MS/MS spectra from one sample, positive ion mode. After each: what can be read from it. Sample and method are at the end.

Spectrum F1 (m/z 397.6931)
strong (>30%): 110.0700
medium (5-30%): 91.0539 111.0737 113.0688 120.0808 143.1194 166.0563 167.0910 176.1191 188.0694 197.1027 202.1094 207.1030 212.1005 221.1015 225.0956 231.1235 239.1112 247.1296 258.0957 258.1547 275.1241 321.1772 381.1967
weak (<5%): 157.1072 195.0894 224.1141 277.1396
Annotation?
Fragments with one fitting formula: 120.0808 C8H10N+, 91.0539 C7H7+. Often a marker: 120.0808 (phenylalanine immonium); isomers are possible. Formula: undetermined. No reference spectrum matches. Retention time: 3.6 min.

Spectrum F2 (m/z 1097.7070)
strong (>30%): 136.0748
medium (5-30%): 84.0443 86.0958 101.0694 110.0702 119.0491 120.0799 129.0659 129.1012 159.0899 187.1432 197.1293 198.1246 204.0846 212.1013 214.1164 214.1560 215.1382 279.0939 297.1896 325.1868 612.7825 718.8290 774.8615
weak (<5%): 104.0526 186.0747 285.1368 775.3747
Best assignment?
Fragments with one fitting formula: 101.0694 C4H9N2O+, 86.0958 C5H12N+, 84.0443 C4H6NO+. Often a marker: 86.0958 (leucine or isoleucine immonium); isomers are possible. Formula: undetermined. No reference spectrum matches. Retention time: 4.8 min.

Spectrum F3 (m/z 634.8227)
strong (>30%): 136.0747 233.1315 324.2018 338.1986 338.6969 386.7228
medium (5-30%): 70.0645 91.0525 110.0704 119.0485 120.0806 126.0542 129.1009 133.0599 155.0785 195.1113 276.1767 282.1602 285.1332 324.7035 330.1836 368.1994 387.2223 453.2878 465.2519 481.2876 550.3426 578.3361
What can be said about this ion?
Fragments with one fitting formula: 120.0806 C8H10N+, 70.0645 C4H8N+. Often a marker: 120.0806 (phenylalanine immonium); isomers are possible. Formula: undetermined. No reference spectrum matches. Retention time: 4.0 min.

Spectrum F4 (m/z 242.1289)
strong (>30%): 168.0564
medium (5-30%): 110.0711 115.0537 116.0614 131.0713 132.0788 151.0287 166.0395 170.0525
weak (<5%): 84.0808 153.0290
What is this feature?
[M+H]+ of C13H20ClNO; best candidate, uncertain: threo-Dihydrobupropion, CC(NC(C)(C)C)C(O)c1cccc(Cl)c1. Class: Benzene and substituted derivatives. Retention time: 4.2 min.
Ranked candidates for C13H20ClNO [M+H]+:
  threo-Dihydrobupropion, CC(NC(C)(C)C)C(O)c1cccc(Cl)c1 61%
  something else 39%
Peak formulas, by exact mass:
  m/z 84.0808 C5H10N+
  m/z 115.0537 C9H7+
  m/z 168.0564 C9H11ClN+ (C4H10O lost)

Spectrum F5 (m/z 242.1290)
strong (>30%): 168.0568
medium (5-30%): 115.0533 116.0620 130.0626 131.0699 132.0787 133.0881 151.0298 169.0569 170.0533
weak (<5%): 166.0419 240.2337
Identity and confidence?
Likely threo-Dihydrobupropion, CC(NC(C)(C)C)C(O)c1cccc(Cl)c1 or a close isomer (C13H20ClNO, [M+H]+). Class: Benzene and substituted derivatives. Retention time: 5.3 min.
Ranked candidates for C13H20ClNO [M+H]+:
  threo-Dihydrobupropion, CC(NC(C)(C)C)C(O)c1cccc(Cl)c1 45%
  something else 55%
Peak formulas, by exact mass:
  m/z 115.0533 C9H7+
  m/z 168.0568 C9H11ClN+ (C4H10O lost)

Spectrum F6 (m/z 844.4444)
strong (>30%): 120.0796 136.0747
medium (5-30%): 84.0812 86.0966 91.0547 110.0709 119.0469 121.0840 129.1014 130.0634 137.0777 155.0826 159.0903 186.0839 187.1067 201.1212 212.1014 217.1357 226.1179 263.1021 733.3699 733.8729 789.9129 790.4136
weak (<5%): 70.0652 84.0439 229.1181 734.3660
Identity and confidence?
Ion formula probably C36H62N9O14+. This spectrum alone may not be enough to confirm it. Retention time: 4.7 min.
Peak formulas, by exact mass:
  m/z 70.0652 C4H8N+
  m/z 84.0439 C4H6NO+
  m/z 84.0812 C5H10N+
  m/z 86.0966 C5H12N+
  m/z 91.0547 C7H7+
  m/z 110.0709 C5H8N3+
  m/z 120.0796 C8H10N+
  m/z 129.1014 C6H13N2O+
  m/z 130.0634 C9H8N+
  m/z 136.0747 C8H10NO+
  m/z 159.0903 C10H11N2+
  m/z 187.1067 C8H15N2O3+
  m/z 212.1014 C9H14N3O3+
  m/z 226.1179 C10H16N3O3+
  m/z 790.4136 C34H60N7O14+ (C2H2N2 lost)

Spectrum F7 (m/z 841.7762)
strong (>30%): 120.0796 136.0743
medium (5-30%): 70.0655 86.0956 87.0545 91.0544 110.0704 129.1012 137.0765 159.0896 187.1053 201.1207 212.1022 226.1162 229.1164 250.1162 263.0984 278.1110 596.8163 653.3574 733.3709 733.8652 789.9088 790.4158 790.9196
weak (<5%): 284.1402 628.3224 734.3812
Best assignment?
Fragments with one fitting formula: 91.0544 C7H7+, 87.0545 C3H7N2O+, 86.0956 C5H12N+, 70.0655 C4H8N+. Often a marker: 86.0956 (leucine or isoleucine immonium); isomers are possible. Formula: undetermined. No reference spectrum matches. Retention time: 4.7 min.

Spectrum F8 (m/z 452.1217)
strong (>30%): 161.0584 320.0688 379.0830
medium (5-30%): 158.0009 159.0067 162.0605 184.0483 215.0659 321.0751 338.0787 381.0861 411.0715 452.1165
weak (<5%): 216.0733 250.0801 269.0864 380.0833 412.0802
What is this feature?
Formula: undetermined. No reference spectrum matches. Retention time: 5.4 min.

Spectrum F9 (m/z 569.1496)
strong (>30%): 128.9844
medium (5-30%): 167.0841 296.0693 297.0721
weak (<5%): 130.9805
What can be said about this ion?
[2M+Na]+ of C15H15NO2S; best candidate, uncertain: Modafinil, NC(=O)C[S+]([O-])C(c1ccccc1)c1ccccc1. Another ion of the same compound would help confirm this. Retention time: 4.1 min.
Peak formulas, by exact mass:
  m/z 130.9805 C4H3O3S+

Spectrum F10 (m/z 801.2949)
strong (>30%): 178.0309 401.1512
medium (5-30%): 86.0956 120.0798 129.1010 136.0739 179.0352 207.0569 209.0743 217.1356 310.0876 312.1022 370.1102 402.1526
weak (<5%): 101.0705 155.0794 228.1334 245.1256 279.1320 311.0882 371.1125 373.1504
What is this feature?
[2M+H]+ of C21H24N2O4S; best candidate, uncertain: N-Desmethyl Diltiazem, CNCCN1C(=O)C(OC(C)=O)C(c2ccc(OC)cc2)Sc2ccccc21. Another ion of the same compound would help confirm this. Retention time: 4.4 min.
Peak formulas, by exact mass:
  m/z 86.0956 C5H12N+
  m/z 101.0705 C4H9N2O+
  m/z 120.0798 C8H10N+
  m/z 129.1010 C6H13N2O+
  m/z 178.0309 C9H8NOS+
  m/z 207.0569 C10H11N2OS+
  m/z 217.1356 C10H21N2OS+
  m/z 228.1334 C10H18N3O3+

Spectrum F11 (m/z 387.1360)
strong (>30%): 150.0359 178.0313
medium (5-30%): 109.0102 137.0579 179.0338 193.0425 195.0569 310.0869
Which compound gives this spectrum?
[M+H]+ of C20H22N2O4S; best candidate, uncertain: COc1ccc(C2Sc3ccccc3N(CCN)C(=O)C2OC(C)=O)cc1. Class: Benzothiazepines. Retention time: 4.3 min.
Ranked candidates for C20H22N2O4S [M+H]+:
  COc1ccc(C2Sc3ccccc3N(CCN)C(=O)C2OC(C)=O)cc1 66%
  something else 34%
Peak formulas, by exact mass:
  m/z 109.0102 C6H5S+
  m/z 137.0579 C8H9O2+
  m/z 150.0359 C8H8NS+
  m/z 178.0313 C9H8NOS+
  m/z 193.0425 C9H9N2OS+
  m/z 195.0569 C9H11N2OS+
  m/z 310.0869 C18H16NO2S+ (C2H7NO2 lost)

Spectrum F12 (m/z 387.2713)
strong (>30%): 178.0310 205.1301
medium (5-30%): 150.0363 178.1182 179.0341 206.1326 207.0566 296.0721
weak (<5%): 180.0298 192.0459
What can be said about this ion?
Composition C20H36N4NaO2+; not identified further. This scan alone may not settle the call. Much of the strong signal is not assigned to this ion. Retention time: 3.8 min.

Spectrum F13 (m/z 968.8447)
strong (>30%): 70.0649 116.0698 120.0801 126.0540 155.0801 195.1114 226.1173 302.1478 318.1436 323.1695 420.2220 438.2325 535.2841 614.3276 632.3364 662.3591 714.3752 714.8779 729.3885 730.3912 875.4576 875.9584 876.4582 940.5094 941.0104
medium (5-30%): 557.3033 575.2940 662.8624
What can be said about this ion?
Fragments with one fitting formula: 120.0801 C8H10N+, 116.0698 C5H10NO2+, 70.0649 C4H8N+. Often a marker: 120.0801 (phenylalanine immonium), 70.0649 (proline immonium); isomers are possible. Formula: undetermined. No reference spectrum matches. Retention time: 4.5 min.

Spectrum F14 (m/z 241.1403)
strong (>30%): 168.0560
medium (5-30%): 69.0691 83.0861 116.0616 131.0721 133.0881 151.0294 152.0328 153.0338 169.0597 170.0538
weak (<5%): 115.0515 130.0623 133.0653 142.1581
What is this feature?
Fragments with one fitting formula: 83.0861 C6H11+, 69.0691 C5H9+. Formula: undetermined. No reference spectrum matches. Retention time: 4.9 min.

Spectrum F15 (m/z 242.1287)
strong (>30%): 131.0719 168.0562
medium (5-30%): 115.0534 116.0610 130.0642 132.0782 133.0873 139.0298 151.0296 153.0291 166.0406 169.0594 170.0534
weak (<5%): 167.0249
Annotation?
[M+H]+ of C13H20ClNO; best candidate, uncertain: threo-Dihydrobupropion, CC(NC(C)(C)C)C(O)c1cccc(Cl)c1. Class: Benzene and substituted derivatives. Retention time: 3.7 min.
Ranked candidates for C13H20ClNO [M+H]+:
  threo-Dihydrobupropion, CC(NC(C)(C)C)C(O)c1cccc(Cl)c1 61%
  something else 39%
Peak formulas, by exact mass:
  m/z 115.0534 C9H7+
  m/z 139.0298 C8H8Cl+
  m/z 168.0562 C9H11ClN+ (C4H10O lost)

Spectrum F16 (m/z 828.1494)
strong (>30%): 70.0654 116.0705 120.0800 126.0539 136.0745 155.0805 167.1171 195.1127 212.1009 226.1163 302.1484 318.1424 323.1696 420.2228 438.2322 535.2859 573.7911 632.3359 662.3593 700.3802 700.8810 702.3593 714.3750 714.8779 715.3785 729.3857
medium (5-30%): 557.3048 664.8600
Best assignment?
Fragments with one fitting formula: 120.0800 C8H10N+, 116.0705 C5H10NO2+, 70.0654 C4H8N+. Often a marker: 120.0800 (phenylalanine immonium), 70.0654 (proline immonium); isomers are possible. Formula: undetermined. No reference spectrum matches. Retention time: 4.5 min.

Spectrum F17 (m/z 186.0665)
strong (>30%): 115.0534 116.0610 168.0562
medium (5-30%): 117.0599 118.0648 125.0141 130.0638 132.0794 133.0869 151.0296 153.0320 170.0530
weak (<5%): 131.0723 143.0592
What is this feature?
Ion formula probably C9H13ClNO+. Class: Benzene and substituted derivatives. May be an in-source fragment. Retention time: 3.7 min.
Peak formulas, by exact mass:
  m/z 125.0141 C7H6Cl+ (C2H7NO lost)
  m/z 132.0794 C9H10N+ (H3ClO lost)
  m/z 151.0296 C9H8Cl+ (H2O + NH3 lost)
  m/z 168.0562 C9H11ClN+ (H2O lost)

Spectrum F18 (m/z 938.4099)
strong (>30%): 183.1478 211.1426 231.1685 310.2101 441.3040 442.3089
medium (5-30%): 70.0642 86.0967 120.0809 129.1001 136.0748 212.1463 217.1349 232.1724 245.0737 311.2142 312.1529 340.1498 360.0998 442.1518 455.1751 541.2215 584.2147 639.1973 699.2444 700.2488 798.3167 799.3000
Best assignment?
Fragments with one fitting formula: 120.0809 C8H10N+, 86.0967 C5H12N+, 70.0642 C4H8N+. Often a marker: 86.0967 (leucine or isoleucine immonium); isomers are possible. Formula: undetermined. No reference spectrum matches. Retention time: 4.3 min.

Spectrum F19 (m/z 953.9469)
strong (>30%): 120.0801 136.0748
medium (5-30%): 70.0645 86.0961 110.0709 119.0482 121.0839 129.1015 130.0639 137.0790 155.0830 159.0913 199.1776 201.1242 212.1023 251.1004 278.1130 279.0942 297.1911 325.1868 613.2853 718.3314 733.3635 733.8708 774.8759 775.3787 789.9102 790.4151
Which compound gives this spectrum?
Fragments with one fitting formula: 120.0801 C8H10N+, 86.0961 C5H12N+, 70.0645 C4H8N+. Often a marker: 120.0801 (phenylalanine immonium), 86.0961 (leucine or isoleucine immonium); isomers are possible. Formula: undetermined. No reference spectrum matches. Retention time: 4.8 min.

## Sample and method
Sample origin: Homo sapiens
Instrument: maXis
Study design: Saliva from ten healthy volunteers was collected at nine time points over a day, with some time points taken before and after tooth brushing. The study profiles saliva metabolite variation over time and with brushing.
Sample metadata: material: saliva; extract: methanol; time: time point 4
Data set: SEED - Saliva Metabolomics
